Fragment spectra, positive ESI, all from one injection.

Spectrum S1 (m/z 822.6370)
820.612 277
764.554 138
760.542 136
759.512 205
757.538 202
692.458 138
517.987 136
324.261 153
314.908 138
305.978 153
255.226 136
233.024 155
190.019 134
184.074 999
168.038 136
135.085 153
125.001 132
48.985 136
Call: Probably PC O-40:5, C48H88NO7P, as [M+H]+. tR 3.1 min.

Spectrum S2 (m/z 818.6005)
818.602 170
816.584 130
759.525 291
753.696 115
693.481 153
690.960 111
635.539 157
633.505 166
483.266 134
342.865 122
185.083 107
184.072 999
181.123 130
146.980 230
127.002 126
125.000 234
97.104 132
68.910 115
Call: Ion formula probably C43H85N3O9P+. tR 2.9 min.
Assigned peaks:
125.000 C2H6O4P+
127.002 C5H3O4+
146.980 C3HNO6+•
181.123 C11H17O2+
184.072 C7H10N3O3+
759.525 C40H76N2O9P+ (loss of C3H9N)
818.602 C43H85N3O9P+ (precursor)
Chance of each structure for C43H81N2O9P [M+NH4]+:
0.19 SM(d18:1/PGF2alpha), CCCCCCCCCCCCCC=CC(O)C(COP(=O)([O-])OCC[N+](C)(C)C)NC(=O)CCCC=CCC1C(O)CC(O)C1C=CC(O)CCCCC
0.03 CCCCCCCCCCCCCC=CC(O)C(COP(=O)([O-])OCC[N+](C)(C)C)NC(=O)CCCCCCC1C(=O)CC(O)C1C=CC(O)CCCCC
0.78 other

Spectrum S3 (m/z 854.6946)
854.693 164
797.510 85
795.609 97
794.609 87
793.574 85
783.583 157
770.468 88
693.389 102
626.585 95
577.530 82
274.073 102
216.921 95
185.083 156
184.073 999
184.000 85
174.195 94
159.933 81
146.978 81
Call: Ion formula probably C50H97NO7P+. A better scan would help confirm this. tR 2.7 min.
Assigned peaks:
184.000 C3H7NO6P+
184.073 C5H15NO4P+
185.083 C12H11NO+•
274.073 C15H15O3P+•
577.530 C34H74O4P+
626.585 C42H76NO2+
854.693 C50H97NO7P+ (precursor)

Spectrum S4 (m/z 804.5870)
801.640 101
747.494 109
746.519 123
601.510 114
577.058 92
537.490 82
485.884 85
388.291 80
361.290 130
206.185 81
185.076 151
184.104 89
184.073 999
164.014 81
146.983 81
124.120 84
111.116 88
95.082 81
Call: Mass differences fit C8H13NO5 to 601.510. By mass alone: 111.116 C8H15+. tR 2.1 min.

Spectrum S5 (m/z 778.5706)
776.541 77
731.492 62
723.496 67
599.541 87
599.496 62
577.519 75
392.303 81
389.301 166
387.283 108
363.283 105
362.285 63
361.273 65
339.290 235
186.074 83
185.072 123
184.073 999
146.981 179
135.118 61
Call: Ion formula probably C45H81NO7P+. tR 2.0 min.
Assigned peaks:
135.118 C10H15+
184.073 C5H15NO4P+
339.290 C21H39O3+
361.273 C23H37O3+
362.285 C26H36N+
577.519 C37H69O4+
599.541 C40H71O3+

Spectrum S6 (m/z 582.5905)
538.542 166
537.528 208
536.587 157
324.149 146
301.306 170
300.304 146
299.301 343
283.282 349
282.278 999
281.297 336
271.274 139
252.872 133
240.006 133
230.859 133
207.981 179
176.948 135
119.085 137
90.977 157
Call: Mass differences fit CH2O2 to 536.587. By mass alone: 119.085 C9H11+. tR 3.5 min.

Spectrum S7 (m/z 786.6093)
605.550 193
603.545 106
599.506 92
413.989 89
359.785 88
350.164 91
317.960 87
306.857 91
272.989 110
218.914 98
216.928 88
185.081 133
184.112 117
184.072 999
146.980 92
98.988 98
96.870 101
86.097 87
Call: By mass alone: 86.097 C5H12N+. tR 3.4 min.

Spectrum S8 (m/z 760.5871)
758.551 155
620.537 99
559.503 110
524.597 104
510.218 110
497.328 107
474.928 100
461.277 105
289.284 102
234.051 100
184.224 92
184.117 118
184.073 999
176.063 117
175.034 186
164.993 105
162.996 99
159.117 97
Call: Probably PC 34:1, C42H82NO8P, as [M+H]+. tR 3.3 min.

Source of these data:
Instrument: maXis
Run type: blank
Method: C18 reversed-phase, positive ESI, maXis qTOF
Study: Cross Sectional CF Sputum Samples
Repository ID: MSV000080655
